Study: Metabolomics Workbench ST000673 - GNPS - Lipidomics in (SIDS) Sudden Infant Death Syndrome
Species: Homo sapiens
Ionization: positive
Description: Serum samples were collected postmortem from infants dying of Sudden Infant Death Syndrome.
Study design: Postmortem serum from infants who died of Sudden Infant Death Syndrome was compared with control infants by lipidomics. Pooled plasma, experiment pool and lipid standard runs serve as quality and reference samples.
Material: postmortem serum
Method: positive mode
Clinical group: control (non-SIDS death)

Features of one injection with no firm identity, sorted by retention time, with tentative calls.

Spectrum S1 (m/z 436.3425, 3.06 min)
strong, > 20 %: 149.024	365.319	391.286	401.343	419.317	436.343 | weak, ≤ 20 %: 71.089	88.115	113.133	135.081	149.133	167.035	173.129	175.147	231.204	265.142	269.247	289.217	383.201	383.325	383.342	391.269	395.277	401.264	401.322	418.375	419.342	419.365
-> Tentative composition C26H46NO4+. Likely class: Benzene and substituted derivatives. Estimated probability 0.84.
Peaks:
- 436.343 C26H46NO4+ (precursor)
- 419.317 C26H43O4+ (NH3 lost)
- 391.286 C24H39O4+ (C2H7N lost)
- 289.217 C19H29O2+ (C7H17NO2 lost)
- 269.247 C17H33O2+ (C9H13NO2 lost)
- 265.142 C15H21O4+ (C11H25N lost)
- 167.035 C8H7O4+
- 149.133 C11H17+
- 149.024 C8H5O3+
- 135.081 C9H11O+
- 113.133 C8H17+
Candidates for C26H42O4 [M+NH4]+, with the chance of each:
- 28% Diisononyl phthalate, CC(C)CCCCCCOC(=O)c1ccccc1C(=O)OCCCCCCC(C)C
- 6% Dinonyl phthalate, CCCCCCCCCOC(=O)c1ccccc1C(=O)OCCCCCCCCC
- 5% 2-(11-methylheptadecoxycarbonyl)benzoic acid, CCCCCCC(C)CCCCCCCCCCOC(=O)c1ccccc1C(=O)O
- 4% Octyl decyl phthalate, CCCCCCCCCCOC(=O)c1ccccc1C(=O)OCCCCCCCC
- 4% 2-octadecoxycarbonylbenzoic acid, CCCCCCCCCCCCCCCCCCOC(=O)c1ccccc1C(=O)O
- 53% other

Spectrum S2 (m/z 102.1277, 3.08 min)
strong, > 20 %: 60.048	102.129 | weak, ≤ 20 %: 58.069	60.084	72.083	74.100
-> Tentative composition C6H16N+.

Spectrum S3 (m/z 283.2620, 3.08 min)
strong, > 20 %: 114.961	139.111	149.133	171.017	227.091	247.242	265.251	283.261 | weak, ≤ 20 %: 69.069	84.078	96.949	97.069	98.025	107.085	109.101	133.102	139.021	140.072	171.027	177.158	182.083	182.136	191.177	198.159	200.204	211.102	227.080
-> Likely formula C18H34O2 ([M+H]+, ion C18H35O2+).

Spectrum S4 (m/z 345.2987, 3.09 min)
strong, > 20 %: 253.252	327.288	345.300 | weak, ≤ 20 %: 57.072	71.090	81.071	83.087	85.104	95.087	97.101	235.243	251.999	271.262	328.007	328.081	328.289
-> Likely formula C20H40O4 ([M+H]+, ion C20H41O4+). This scan alone may not settle the call. Estimated probability 0.82.
Peaks:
- 345.300 C20H41O4+ (precursor)
- 327.288 C20H39O3+ (H2O lost)
- 271.262 C17H35O2+ (C3H6O2 lost)
- 253.252 C17H33O+ (C3H8O3 lost)

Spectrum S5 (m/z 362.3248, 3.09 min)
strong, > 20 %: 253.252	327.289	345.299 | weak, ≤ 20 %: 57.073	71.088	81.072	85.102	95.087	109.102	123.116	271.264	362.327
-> Likely the lipid MG 17:0 (C20H40O4, [M+NH4]+). Estimated probability 0.83.
Peaks:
- 362.327 C20H44NO4+ (precursor)
- 345.299 C20H41O4+ (NH3 lost)
- 327.289 C20H39O3+ (H2O + NH3 lost)
- 271.264 C17H35O2+ (C3H9NO2 lost)
- 253.252 C17H33O+ (C3H11NO3 lost)

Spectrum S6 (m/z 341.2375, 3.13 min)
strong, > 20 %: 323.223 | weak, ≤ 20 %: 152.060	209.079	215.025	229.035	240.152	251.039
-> Likely calcium adduct ion: CaC18H37O3+. Estimated probability 0.53.

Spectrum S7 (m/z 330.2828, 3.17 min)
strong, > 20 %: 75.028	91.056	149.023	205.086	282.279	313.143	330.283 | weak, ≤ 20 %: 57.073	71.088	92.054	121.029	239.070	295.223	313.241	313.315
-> Likely formula C19H39NOS ([M+H]+, ion C19H40NOS+).

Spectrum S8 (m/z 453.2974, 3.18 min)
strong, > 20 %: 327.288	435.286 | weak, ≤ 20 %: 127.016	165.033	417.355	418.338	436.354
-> Likely formula C22H45O7P ([M+H]+, ion C22H46O7P+). Estimated probability 0.83.
Peaks:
- 435.286 C22H44O6P+ (H2O lost)
- 327.288 C20H39O3+ (C2H7O4P lost)
Candidates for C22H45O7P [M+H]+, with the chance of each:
- 15% CCCCCCCCCCCCCCCCC(=O)OCC(O)COP(=O)(OC)OC (in silico)
- 85% other

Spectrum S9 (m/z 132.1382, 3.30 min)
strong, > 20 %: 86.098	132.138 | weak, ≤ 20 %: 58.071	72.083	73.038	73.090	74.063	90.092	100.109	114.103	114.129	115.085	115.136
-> Tentative composition C7H18NO+. The call may need more than this one scan.

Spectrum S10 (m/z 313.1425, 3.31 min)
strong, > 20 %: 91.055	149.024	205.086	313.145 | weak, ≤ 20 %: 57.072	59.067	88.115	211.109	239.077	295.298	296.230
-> Likely Benzyl butyl phthalate, CCCCOC(=O)c1ccccc1C(=O)OCc1ccccc1 or a close isomer (C19H20O4, [M+H]+). Likely class: Benzene and substituted derivatives. Estimated probability 0.80.
Peaks:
- 313.145 C19H21O4+ (precursor)
- 205.086 C12H13O3+ (C7H8O lost)
- 149.024 C8H5O3+ (C11H16O lost)
- 91.055 C7H7+
Candidates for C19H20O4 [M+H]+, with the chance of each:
- 44% Benzyl butyl phthalate, CCCCOC(=O)c1ccccc1C(=O)OCc1ccccc1
- 56% other

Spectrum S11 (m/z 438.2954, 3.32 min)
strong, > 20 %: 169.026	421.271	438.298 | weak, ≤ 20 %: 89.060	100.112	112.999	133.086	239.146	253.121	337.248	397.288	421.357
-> Losses from the precursor: NH3 to 421.271. Candidate ion formulas, none certain: C21H45NO6P+ (score 0.32, explains 69%).

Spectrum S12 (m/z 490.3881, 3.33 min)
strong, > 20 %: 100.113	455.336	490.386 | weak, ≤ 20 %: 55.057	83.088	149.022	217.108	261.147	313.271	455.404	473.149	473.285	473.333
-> Likely formula C30H51NO4 ([M+H]+, ion C30H52NO4+). This scan alone may not settle the call. Estimated probability 0.77.
Peaks:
- 490.386 C30H52NO4+ (precursor)
- 149.022 C8H5O3+
- 100.113 C6H14N+

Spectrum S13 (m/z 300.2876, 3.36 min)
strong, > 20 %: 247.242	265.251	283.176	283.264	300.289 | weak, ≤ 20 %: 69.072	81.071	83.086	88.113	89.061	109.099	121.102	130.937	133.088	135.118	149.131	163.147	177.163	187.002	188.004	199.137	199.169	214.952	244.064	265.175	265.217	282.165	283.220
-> The ion is C18H38NO2+. This scan alone may not settle the call.

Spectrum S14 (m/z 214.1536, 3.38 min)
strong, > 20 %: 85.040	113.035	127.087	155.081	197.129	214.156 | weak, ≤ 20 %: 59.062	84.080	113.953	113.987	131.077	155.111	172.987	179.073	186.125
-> Tentative composition C10H20N3O2+. Estimated probability 0.74.
Peaks:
- 214.156 C10H20N3O2+ (precursor)
- 197.129 C10H17N2O2+ (NH3 lost)
- 155.081 C7H11N2O2+ (C3H9N lost)
- 127.087 C6H11N2O+ (C4H9NO lost)
- 113.035 C4H5N2O2+ (C6H15N lost)
- 85.040 C3H5N2O+ (C7H15NO lost)
- 84.080 C5H10N+ (C5H10N2O2 lost)

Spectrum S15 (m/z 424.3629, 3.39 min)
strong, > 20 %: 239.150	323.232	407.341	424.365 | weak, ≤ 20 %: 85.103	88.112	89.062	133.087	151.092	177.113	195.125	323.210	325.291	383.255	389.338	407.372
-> [M+NH4]+ of C22H46O6; a weak lead is Laureth-5, CCCCCCCCCCCCOCCOCCOCCOCCOCCO or something close to it. Likely class: Organooxygen compounds. This scan alone may not settle the call. Estimated probability 0.65.
Peaks:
- 424.365 C22H50NO6+ (precursor)
- 239.150 C10H23O6+ (C12H27N lost)
Candidates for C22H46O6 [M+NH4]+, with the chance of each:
- 65% Laureth-5, CCCCCCCCCCCCOCCOCCOCCOCCOCCO
- 3% CCCCCCCCCCC(C)OCCOCCOCCOCCOCCO
- 32% other

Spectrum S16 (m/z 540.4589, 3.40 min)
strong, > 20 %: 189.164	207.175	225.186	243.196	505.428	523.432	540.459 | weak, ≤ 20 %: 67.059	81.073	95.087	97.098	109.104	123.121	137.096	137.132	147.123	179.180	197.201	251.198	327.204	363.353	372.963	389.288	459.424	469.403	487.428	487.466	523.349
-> Losses from the precursor: NH3 to 523.432. Candidate ion formulas, none certain: C30H63NNaO5+ (score 0.08, explains 60%).

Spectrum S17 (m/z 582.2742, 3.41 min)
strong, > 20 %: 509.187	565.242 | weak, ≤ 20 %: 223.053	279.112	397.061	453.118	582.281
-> Tentative composition C29H46NO7P2+.

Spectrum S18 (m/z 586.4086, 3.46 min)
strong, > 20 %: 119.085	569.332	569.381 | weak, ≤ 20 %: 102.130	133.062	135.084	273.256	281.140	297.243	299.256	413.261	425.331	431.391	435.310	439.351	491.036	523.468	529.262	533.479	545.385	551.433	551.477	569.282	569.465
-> Losses from the precursor: NH3 to 569.381. Candidate ion formulas, none certain: C35H56NO6+ (score 0.80, explains 47%). The first would be C35H52O6 as [M+NH4]+. If C35H56NO6+: fragments: 569.381 C35H53O6+, 545.385 C33H53O6+, 297.243 C18H33O3+, 273.256 C20H33+, 119.085 C9H11+.

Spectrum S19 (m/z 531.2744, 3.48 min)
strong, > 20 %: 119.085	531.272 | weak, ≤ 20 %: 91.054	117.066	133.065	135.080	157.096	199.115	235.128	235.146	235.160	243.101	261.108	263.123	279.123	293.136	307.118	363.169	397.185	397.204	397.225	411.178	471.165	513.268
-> Tentative composition C33H39O6+. Another ion of the same compound would help confirm this. Estimated probability 0.64.
Peaks:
- 531.272 C33H39O6+ (precursor)
- 411.178 C24H27O6+ (C9H12 lost)
- 307.118 C16H19O6+
- 279.123 C15H19O5+
- 243.101 C15H15O3+
- 135.080 C9H11O+
- 133.065 C9H9O+
- 119.085 C9H11+
- 91.054 C7H7+
